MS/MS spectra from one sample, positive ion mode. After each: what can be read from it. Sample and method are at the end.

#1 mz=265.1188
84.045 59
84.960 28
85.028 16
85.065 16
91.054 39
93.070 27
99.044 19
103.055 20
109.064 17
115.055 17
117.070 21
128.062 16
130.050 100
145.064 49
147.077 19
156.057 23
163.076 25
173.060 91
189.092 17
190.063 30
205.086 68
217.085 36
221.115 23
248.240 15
[M+H]+ of C13H16N2O4; a weak lead is Phenylacetylglutamine, NC(=O)CCC(NC(=O)Cc1ccccc1)C(=O)O or something close to it. Likely class: Carboxylic acids and derivatives. Confidence 0.63. Elutes at 3.1 min.
Structure candidates for C13H16N2O4 [M+H]+, most likely first: Phenylacetylglutamine, NC(=O)CCC(NC(=O)Cc1ccccc1)C(=O)O, p=42%; other, p=58%
Assigned peaks: 84.045 C4H6NO+ loss of C9H11NO3; 85.028 C4H5O2+ loss of C9H12N2O2; 85.065 C5H9O+ loss of C8H8N2O3; 91.054 C7H7+ loss of C6H10N2O4; 93.070 C7H9+ loss of C6H8N2O4; 99.044 C5H7O2+ loss of C8H10N2O2; 103.055 C8H7+ loss of C5H10N2O4; 109.064 C7H9O+ loss of C6H8N2O3; 115.055 C9H7+ loss of C4H10N2O4; 117.070 C9H9+ loss of C4H8N2O4; 128.062 C10H8+•; 130.050 C5H8NO3+ loss of C8H9NO; 145.064 C10H9O+ loss of C3H8N2O3; 147.077 C5H11N2O3+ loss of C8H6O; 156.057 C11H8O+•; 163.076 C10H11O2+ loss of C3H6N2O2; 173.060 C11H9O2+ loss of C2H8N2O2; 189.092 C12H13O2+ loss of CH4N2O2; 190.063 C11H10O3+•; 205.086 C12H13O3+ loss of CH4N2O

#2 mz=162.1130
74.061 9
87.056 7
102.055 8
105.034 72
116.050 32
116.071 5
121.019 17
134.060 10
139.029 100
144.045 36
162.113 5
Ion formula probably C7H16NO3+. This spectrum alone may not be enough to confirm it. Elutes at 3.1 min.

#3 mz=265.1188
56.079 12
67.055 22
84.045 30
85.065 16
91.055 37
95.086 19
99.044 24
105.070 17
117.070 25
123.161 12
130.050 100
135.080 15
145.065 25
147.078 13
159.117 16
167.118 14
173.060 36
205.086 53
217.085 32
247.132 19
[M+H]+ of C13H16N2O4; a weak lead is Phenylacetylglutamine, NC(=O)CCC(NC(=O)Cc1ccccc1)C(=O)O or something close to it. Likely class: Carboxylic acids and derivatives. Confidence 0.62. Elutes at 3.1 min.
Structure candidates for C13H16N2O4 [M+H]+, most likely first: Phenylacetylglutamine, NC(=O)CCC(NC(=O)Cc1ccccc1)C(=O)O, p=41%; other, p=59%
Assigned peaks: 67.055 C5H7+ loss of C8H10N2O4; 84.045 C4H6NO+ loss of C9H11NO3; 85.065 C5H9O+ loss of C8H8N2O3; 91.055 C7H7+ loss of C6H10N2O4; 95.086 C7H11+ loss of C6H6N2O4; 99.044 C5H7O2+ loss of C8H10N2O2; 105.070 C8H9+ loss of C5H8N2O4; 117.070 C9H9+ loss of C4H8N2O4; 130.050 C5H8NO3+ loss of C8H9NO; 135.080 C9H11O+ loss of C4H6N2O3; 145.065 C10H9O+ loss of C3H8N2O3; 159.117 C12H15+ loss of CH2N2O4; 167.118 C9H15N2O+ loss of C4H2O3; 173.060 C11H9O2+ loss of C2H8N2O2; 205.086 C12H13O3+ loss of CH4N2O

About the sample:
Source given for the study: chemicals
Acquired on: Q Exactive Plus
This injection: method: positive mode, Q Exactive Plus; material: skin swab extract; extract: 50% ethanol; treatment: carnitine spot, 10 uM; setting: no rinse
Study: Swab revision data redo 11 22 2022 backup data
